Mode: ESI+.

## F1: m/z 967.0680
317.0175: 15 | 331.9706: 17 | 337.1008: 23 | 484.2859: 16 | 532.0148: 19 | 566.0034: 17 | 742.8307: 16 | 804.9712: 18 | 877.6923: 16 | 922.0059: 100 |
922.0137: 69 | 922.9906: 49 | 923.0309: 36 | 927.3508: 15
Precursor loses C2H7N to 922.0137, C2H7N to 922.0059. Retention time: 2.0 min.

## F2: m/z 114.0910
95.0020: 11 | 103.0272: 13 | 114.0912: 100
The ion is C6H12NO+. This scan alone may not settle the call. Retention time: 2.0 min.

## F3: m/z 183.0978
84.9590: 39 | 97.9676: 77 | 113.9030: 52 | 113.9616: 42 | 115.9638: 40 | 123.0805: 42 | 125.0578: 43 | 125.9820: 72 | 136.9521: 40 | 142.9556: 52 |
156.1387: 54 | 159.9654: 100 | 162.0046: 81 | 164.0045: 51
No annotation. Retention time: 2.1 min.

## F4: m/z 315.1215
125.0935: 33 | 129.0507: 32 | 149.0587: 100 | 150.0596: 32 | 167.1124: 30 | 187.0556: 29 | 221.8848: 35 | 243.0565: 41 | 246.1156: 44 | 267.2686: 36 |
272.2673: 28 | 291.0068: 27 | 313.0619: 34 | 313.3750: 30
Best ion formula, uncertain: C18H19O5+. Some main peaks are unassigned, so the spectrum may be mixed. Retention time: 2.1 min.

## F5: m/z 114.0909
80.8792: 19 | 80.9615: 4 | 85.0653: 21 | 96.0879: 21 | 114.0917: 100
The ion is C6H12NO+. Retention time: 2.2 min.

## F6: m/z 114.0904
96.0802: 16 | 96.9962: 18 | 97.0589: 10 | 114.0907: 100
The ion is C6H12NO+. This scan alone may not settle the call. Retention time: 2.2 min.

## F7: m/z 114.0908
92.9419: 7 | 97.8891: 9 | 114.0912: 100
Best ion formula, uncertain: C6H12NO+. This scan alone may not settle the call. Retention time: 2.3 min.

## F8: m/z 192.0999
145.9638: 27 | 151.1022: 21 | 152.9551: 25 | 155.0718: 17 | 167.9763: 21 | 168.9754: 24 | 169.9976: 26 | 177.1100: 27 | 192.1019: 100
Best ion formula, uncertain: C11H14NO2+. This scan alone may not settle the call. Retention time: 2.4 min.

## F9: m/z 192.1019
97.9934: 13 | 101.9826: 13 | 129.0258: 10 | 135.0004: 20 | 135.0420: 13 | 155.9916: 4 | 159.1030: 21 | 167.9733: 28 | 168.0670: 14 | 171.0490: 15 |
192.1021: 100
Best ion formula, uncertain: C11H14NO2+. This scan alone may not settle the call. Retention time: 2.4 min.

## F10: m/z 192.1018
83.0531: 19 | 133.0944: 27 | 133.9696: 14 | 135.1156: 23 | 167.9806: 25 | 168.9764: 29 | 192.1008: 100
Best ion formula, uncertain: C11H14NO2+. This scan alone may not settle the call. Retention time: 2.5 min.

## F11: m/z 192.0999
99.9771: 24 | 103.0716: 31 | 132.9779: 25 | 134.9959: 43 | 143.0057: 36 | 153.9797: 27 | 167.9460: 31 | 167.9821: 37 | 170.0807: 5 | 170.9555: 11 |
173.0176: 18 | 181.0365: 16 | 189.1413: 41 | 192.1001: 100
Best ion formula, uncertain: C11H14NO2+. This scan alone may not settle the call. Some main peaks are unassigned, so the spectrum may be mixed. Retention time: 2.6 min.

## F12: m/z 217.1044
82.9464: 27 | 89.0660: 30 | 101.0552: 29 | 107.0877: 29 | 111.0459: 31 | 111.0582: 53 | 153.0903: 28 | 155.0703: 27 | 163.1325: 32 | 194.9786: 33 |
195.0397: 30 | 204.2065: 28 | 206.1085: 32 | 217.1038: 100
Best ion formula, uncertain: C9H14N4NaO+. This scan alone may not settle the call. Some main peaks are unassigned, so the spectrum may be mixed. Retention time: 2.9 min.

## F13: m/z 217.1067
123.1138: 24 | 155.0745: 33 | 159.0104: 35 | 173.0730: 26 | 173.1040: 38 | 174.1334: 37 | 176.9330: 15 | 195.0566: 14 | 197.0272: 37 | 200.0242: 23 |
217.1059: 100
The ion is C10H17O5+. This scan alone may not settle the call. Some main peaks are unassigned, so the spectrum may be mixed. Retention time: 3.0 min.

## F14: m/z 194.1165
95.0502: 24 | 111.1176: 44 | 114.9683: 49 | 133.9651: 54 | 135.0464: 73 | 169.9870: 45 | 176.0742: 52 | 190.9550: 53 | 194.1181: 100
Best ion formula, uncertain: C11H16NO2+. Some main peaks are unassigned, so the spectrum may be mixed. Retention time: 3.3 min.

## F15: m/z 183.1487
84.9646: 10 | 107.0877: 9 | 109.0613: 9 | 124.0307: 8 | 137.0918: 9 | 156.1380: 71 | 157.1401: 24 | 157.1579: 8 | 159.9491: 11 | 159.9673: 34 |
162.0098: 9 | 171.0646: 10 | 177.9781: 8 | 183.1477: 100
Best ion formula, uncertain: C10H19N2O+. Retention time: 3.3 min.

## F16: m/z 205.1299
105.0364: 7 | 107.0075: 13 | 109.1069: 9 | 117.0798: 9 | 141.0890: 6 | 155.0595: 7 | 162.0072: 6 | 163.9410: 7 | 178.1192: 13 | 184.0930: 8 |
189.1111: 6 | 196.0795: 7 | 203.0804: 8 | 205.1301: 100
The ion is C10H18N2NaO+. This ion alone may not settle the call. Retention time: 3.3 min.

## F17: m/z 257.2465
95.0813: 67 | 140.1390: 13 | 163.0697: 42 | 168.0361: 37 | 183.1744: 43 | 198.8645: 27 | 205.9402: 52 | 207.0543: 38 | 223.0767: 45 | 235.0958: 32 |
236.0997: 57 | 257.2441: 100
Best ion formula, uncertain: C16H33O2+. Some main peaks are unassigned, so the spectrum may be mixed. Retention time: 3.3 min.

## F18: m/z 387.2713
125.0622: 9 | 160.9462: 9 | 163.0690: 9 | 178.1169: 23 | 187.1343: 9 | 190.1211: 11 [C12H16NO+] | 204.0588: 9 | 205.1295: 100 [C10H18N2NaO+] | 205.9116: 10 | 206.1360: 8 |
224.1408: 7 [C14H19NNa+] | 259.0883: 10 | 285.1090: 8 | 358.2401: 9
The ion is C20H36N4NaO2+. This scan alone may not settle the call. Estimated probability 0.93. Retention time: 3.4 min.

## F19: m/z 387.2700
85.0121: 8 | 108.8848: 8 | 117.9092: 8 | 178.1198: 22 [C9H17NNaO+] | 179.1223: 10 | 193.1425: 20 [C8H18N4Na+] | 205.1296: 100 [C10H18N2NaO+] | 206.1352: 17 | 207.9962: 10 | 211.0579: 11 |
215.0271: 7 | 295.8861: 9 | 316.1891: 11 | 335.2143: 7
Best ion formula, uncertain: C20H36N4NaO2+. This scan alone may not settle the call. Estimated probability 0.83. Retention time: 3.4 min.

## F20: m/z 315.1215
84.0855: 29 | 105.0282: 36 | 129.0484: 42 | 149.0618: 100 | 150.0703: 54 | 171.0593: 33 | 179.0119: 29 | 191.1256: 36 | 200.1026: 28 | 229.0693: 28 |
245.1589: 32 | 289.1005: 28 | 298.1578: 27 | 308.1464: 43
Best ion formula, uncertain: C18H19O5+. This scan alone may not settle the call. Some main peaks are unassigned, so the spectrum may be mixed. Retention time: 3.4 min.

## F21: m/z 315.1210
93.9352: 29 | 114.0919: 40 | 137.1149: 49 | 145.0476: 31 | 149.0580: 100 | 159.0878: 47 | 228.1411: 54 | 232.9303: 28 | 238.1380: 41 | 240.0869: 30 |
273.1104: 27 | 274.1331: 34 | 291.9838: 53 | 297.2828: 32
Best ion formula, uncertain: C18H19O5+. This scan alone may not settle the call. Some main peaks are unassigned, so the spectrum may be mixed. Retention time: 3.5 min.

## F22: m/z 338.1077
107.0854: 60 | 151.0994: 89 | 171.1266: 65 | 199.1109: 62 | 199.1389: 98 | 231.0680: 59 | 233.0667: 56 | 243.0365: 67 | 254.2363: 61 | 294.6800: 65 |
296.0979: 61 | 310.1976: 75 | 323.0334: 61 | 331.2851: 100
Precursor loses C2H2O to 296.0979. By mass alone: 107.0854 C8H11+. Retention time: 3.6 min.

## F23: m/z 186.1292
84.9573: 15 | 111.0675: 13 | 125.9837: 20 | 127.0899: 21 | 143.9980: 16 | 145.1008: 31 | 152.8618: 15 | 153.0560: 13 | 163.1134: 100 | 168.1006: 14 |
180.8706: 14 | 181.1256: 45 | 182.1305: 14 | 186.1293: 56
By mass alone: 145.1008 C11H13+. Retention time: 3.7 min.

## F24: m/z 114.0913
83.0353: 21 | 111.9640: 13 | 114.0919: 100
The ion is C6H12NO+. This scan alone may not settle the call. Retention time: 4.1 min.

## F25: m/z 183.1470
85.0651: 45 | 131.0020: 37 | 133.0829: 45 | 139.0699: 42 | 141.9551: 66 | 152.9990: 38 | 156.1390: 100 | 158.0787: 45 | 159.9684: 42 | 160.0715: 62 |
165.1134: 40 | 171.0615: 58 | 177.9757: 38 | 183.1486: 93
Not annotated. Retention time: 4.2 min.

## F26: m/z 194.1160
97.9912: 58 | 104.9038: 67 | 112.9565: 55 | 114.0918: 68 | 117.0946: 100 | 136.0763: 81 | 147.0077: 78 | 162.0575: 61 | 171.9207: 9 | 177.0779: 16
By mass alone: 136.0763 C8H10NO+, 114.0918 C6H12NO+. Commonly read as 136.0763 (tyrosine immonium), though other structures fit. Retention time: 4.2 min.

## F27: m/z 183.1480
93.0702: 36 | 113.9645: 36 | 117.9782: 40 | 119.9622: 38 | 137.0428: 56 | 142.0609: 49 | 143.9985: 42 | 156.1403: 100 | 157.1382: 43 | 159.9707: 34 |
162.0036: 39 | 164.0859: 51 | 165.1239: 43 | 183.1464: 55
By mass alone: 93.0702 C7H9+. Retention time: 4.3 min.

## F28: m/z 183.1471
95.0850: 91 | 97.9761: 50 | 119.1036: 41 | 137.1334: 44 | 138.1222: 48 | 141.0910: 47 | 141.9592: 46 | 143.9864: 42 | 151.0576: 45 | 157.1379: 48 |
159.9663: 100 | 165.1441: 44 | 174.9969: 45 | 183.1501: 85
Best ion formula, uncertain: C10H19N2O+. This scan alone may not settle the call. Some main peaks are unassigned, so the spectrum may be mixed. Retention time: 4.3 min.

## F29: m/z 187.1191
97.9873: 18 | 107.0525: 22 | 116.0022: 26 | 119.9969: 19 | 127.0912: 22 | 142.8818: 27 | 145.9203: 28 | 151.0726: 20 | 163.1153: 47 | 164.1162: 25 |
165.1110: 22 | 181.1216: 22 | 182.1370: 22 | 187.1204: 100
Best ion formula, uncertain: C10H16N2Na+. This ion alone may not settle the call. Some main peaks are unassigned, so the spectrum may be mixed. Retention time: 4.4 min.

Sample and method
Sample origin: Homo sapiens
MS platform: maXis
Material: skin swab, pinky finger
Method: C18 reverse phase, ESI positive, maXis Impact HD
Extract: ethanol-water (1:1)
Data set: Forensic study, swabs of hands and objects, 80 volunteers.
